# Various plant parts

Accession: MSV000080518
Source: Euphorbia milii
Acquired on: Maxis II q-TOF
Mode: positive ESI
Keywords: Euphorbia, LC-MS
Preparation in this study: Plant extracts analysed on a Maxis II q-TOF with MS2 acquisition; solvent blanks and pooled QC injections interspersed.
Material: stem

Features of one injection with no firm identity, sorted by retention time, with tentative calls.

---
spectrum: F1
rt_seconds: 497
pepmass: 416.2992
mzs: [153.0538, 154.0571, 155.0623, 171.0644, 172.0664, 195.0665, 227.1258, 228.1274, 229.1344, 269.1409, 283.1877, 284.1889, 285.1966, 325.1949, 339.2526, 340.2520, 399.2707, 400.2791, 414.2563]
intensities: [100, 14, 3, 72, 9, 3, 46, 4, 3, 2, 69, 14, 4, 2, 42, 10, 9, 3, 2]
annotation: ["C8H9O3+", null, null, "C8H11O4+", null, null, "C12H19O4+", null, null, null, "C16H27O4+", null, null, null, "C20H35O4+ (C2H7NO2 lost)", null, "C22H39O6+ (NH3 lost)", null, null]
ID: C22H42NO6+; most likely C22H38O6 as [M+NH4]+. No structure assigned. Confidence 0.81.

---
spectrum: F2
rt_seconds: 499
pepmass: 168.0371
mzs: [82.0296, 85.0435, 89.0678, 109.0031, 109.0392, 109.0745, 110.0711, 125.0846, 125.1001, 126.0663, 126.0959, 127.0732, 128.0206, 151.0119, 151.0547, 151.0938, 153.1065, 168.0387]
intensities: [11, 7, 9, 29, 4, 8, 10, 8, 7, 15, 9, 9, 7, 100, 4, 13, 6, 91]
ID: Ranked ion formulas (unconfirmed): C4H7N3NaO3+ (37% of fragment height).

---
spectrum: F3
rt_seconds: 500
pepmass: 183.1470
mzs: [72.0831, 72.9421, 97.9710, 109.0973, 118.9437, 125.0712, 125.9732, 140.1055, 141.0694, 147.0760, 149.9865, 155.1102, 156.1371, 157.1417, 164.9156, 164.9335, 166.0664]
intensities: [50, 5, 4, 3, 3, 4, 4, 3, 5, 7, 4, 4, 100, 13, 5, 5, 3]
annotation: [null, null, null, null, null, null, null, null, null, null, null, null, "C9H18NO+ (HCN lost)", null, null, null, null]
ID: C10H19N2O+; most likely C10H18N2O as [M+H]+. No structure assigned. A better scan would help confirm this. Confidence 0.87.

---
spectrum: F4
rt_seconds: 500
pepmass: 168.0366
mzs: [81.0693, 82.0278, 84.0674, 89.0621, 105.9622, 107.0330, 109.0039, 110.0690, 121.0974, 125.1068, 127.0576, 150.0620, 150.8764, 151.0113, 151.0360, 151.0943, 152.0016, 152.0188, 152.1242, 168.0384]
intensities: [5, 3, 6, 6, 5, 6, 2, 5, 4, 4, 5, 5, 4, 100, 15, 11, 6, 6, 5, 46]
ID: Ranked ion formulas (unconfirmed): C4H7N3NaO3+ (42% of fragment height).

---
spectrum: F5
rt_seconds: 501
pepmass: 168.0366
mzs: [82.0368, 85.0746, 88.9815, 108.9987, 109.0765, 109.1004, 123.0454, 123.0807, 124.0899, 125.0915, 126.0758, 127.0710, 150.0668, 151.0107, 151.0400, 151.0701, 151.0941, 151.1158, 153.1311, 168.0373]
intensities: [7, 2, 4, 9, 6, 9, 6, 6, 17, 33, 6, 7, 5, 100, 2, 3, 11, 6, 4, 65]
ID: Mass differences fit NH3 to 151.0107.

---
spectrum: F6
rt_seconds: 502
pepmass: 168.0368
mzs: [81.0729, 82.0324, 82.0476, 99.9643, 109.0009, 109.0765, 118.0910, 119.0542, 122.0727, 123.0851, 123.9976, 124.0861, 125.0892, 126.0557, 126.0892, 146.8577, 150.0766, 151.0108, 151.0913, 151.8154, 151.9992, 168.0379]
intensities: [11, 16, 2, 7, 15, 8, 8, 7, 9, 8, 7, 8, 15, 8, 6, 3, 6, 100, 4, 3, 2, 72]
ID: Mass differences fit NH3 to 151.0108.

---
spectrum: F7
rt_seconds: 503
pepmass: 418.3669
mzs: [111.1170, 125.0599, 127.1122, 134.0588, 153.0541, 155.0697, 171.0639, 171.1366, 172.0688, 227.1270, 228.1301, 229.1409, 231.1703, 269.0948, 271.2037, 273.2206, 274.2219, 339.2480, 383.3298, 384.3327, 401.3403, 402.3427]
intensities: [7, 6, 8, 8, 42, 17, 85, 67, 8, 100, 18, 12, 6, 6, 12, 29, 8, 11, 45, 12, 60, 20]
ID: C27H48NO2+; most likely C27H44O2 as [M+NH4]+. No structure assigned. Some main peaks are unassigned, so the spectrum may be mixed.

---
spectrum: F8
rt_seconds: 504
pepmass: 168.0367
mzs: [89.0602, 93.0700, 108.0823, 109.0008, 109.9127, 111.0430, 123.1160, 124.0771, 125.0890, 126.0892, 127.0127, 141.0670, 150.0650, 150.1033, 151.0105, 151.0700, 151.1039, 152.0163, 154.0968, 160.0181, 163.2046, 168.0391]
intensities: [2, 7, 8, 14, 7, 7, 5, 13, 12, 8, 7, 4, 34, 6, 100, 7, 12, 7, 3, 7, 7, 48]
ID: Mass differences fit NH3 to 151.0105.

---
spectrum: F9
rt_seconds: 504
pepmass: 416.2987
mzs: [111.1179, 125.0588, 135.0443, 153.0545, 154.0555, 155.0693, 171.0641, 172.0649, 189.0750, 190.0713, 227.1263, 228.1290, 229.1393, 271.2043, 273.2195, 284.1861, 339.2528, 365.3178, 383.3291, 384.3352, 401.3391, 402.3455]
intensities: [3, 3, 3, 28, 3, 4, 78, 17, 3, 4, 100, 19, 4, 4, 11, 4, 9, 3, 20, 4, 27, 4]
annotation: [null, null, null, "C8H9O3+", null, "C8H11O3+", "C8H11O4+", null, null, null, "C12H19O4+", null, null, null, "C19H29O+", null, "C20H35O4+ (C2H7NO2 lost)", null, null, null, null, null]
ID: Tentative composition C22H42NO6+. Class: Carboxylic acids and derivatives. A better scan would help confirm this. Confidence 0.86.

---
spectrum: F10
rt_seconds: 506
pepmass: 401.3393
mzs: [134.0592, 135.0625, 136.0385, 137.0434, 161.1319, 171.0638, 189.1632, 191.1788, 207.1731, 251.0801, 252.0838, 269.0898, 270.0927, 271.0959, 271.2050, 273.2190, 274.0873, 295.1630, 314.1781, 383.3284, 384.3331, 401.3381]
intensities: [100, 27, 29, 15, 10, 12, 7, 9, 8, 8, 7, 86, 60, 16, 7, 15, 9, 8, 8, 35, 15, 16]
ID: Tentative composition C27H45O2+. A better scan would help confirm this. Some main peaks are unassigned, so the spectrum may be mixed.

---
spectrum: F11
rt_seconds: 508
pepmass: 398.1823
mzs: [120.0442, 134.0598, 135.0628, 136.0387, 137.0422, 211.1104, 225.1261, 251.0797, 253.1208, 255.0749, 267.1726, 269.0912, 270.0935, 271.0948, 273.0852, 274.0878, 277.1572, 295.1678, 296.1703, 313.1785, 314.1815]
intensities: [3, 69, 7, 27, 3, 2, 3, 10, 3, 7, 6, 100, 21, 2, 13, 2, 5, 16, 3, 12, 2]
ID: Unknown.

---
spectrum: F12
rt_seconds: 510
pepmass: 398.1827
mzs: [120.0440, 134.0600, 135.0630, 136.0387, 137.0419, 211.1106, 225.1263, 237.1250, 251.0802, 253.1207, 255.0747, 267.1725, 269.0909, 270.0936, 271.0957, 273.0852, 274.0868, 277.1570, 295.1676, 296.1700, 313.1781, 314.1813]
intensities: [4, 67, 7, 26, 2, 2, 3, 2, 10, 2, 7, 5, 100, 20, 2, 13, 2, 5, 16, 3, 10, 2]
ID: No annotation.

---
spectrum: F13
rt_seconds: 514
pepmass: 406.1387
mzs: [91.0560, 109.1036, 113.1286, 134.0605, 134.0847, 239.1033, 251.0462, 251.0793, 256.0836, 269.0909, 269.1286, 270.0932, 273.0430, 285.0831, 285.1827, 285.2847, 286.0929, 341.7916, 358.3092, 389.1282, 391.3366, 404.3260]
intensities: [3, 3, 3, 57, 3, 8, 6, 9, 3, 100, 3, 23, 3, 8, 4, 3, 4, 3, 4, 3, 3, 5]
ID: Ranked ion formulas (unconfirmed): C22H20N3O5+ (68% of fragment height).

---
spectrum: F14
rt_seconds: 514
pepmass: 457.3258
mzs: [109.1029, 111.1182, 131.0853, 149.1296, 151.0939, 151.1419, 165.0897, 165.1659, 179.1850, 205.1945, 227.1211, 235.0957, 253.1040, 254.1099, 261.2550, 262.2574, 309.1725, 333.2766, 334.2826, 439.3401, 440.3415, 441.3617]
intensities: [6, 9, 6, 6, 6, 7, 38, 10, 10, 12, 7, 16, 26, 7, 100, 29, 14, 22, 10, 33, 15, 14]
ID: Fragments with one fitting formula: 111.1182 C8H15+.

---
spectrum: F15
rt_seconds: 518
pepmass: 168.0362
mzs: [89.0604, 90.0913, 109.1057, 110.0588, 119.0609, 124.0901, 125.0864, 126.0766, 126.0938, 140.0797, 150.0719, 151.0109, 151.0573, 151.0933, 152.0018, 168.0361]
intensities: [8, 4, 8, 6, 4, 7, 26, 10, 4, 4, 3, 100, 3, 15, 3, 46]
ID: Mass differences fit NH3 to 151.0109.

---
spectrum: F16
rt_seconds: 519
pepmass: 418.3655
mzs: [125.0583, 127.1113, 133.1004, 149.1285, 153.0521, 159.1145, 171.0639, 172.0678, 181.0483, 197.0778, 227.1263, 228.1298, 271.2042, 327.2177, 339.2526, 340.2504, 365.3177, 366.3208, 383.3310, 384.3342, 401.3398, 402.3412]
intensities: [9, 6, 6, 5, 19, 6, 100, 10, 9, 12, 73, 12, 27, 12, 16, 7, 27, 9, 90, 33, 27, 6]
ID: C27H48NO2+; most likely C27H44O2 as [M+NH4]+. No structure assigned. Some main peaks are unassigned, so the spectrum may be mixed.

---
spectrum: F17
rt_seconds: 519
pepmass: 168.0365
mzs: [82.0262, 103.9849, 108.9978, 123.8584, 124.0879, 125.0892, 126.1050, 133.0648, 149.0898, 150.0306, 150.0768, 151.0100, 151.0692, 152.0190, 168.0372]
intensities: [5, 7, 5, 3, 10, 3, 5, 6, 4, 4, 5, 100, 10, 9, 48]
annotation: ["C2H5NNaO+ (C2H2N2O2 lost)", null, null, null, null, null, null, null, null, null, null, "C4H4N2NaO3+ (NH3 lost)", null, null, "precursor"]
ID: Tentative composition C4H7N3NaO3+. Confidence 0.57.
Ranked candidates for C4H7N3O3 [M+Na]+: N-(carbamoylcarbamoyl)acetamide, CC(=O)NC(=O)NC(N)=O, p=0.20; something else, p=0.80

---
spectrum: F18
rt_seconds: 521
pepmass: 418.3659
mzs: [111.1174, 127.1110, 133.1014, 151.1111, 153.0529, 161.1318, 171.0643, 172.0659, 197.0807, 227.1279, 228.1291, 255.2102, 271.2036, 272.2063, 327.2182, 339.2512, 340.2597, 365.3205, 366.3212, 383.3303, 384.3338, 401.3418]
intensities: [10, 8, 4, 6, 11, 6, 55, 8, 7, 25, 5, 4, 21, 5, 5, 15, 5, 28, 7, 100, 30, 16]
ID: C27H48NO2+; most likely C27H44O2 as [M+NH4]+. No structure assigned. Some main peaks are unassigned, so the spectrum may be mixed.

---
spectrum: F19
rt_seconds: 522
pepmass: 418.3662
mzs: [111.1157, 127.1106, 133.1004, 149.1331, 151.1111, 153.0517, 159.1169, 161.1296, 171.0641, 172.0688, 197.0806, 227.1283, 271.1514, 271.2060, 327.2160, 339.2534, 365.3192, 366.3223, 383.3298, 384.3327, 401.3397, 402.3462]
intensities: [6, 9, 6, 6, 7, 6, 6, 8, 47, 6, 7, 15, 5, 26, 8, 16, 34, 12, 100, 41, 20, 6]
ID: C27H48NO2+; most likely C27H44O2 as [M+NH4]+. No structure assigned.

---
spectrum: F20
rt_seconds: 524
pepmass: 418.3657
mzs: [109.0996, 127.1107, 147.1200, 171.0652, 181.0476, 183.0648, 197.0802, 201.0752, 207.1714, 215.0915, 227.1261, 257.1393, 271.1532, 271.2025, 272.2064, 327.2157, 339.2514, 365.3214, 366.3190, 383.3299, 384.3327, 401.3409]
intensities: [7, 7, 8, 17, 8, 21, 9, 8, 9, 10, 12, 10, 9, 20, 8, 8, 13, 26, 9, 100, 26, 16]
annotation: ["C8H13+", "C8H15O+", null, null, null, null, null, null, null, null, null, null, null, null, null, null, null, "C27H41+ (2 H2O + NH3 lost)", "C26H40N+ (CH8O2 lost)", "C27H43O+ (H2O + NH3 lost)", null, "C27H45O2+ (NH3 lost)"]
ID: C27H48NO2+; most likely C27H44O2 as [M+NH4]+. No structure assigned. A better scan would help confirm this. Confidence 0.91.
Ranked candidates for C27H44O2 [M+NH4]+: CC(CCC1OC1(C)C)C1CCC2C3CCC4CC(=O)CCC4(C)C3CCC12C, p=0.06; 24-oxocholesterol (LMST01010133), CC(C)C(=O)CCC(C)C1CCC2C3CC=C4CC(O)CCC4(C)C3CCC12C, p=0.06; CC(C)CCC1OC2CC3C4CCC5CC(=O)CCC5(C)C4CCC3(C)C2C1C, p=0.03; something else, p=0.85

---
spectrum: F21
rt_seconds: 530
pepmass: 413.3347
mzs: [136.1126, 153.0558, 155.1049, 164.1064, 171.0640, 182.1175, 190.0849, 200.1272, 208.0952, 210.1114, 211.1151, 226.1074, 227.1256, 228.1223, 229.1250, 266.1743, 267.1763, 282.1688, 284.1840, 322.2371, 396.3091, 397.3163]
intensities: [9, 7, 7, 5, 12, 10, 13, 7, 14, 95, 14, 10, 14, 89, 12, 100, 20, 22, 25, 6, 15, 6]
annotation: ["C9H14N+", "C8H9O3+", "C9H15O2+", "C10H14NO+", "C8H11O4+", "C10H16NO2+", "C11H12NO2+", "C10H18NO3+", "C11H14NO3+", "C11H16NO3+", null, "C11H16NO4+", "C12H19O4+", "C11H18NO4+", null, null, null, null, "C15H26NO4+", null, "C23H42NO4+ (NH3 lost)", null]
ID: C23H45N2O4+; most likely C23H41NO4 as [M+NH4]+. No structure assigned. Confidence 0.79.

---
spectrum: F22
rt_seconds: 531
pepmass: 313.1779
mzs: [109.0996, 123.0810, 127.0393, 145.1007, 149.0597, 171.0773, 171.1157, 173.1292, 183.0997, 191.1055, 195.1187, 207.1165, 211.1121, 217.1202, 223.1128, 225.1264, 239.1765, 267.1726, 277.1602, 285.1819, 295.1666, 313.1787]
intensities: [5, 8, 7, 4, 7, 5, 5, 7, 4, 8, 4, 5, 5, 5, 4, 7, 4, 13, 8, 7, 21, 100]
annotation: ["C8H13+", "C8H11O+", "C6H7O3+", "C11H13+", "C9H9O2+", null, "C13H15+", null, "C10H15O3+", "C12H15O2+", "C15H15+", "C16H15+", "C15H15O+", "C14H17O2+ (C6H8O lost)", "C16H15O+ (C4H10O2 lost)", "C16H17O+ (C4H8O2 lost)", "C18H23+ (C2H2O3 lost)", "C19H23O+ (CH2O2 lost)", "C20H21O+ (2 H2O lost)", "C19H25O2+ (CO lost)", "C20H23O2+ (H2O lost)", "precursor"]
ID: C20H25O3+; most likely C20H24O3 as [M+H]+. No structure assigned. Confidence 0.78.
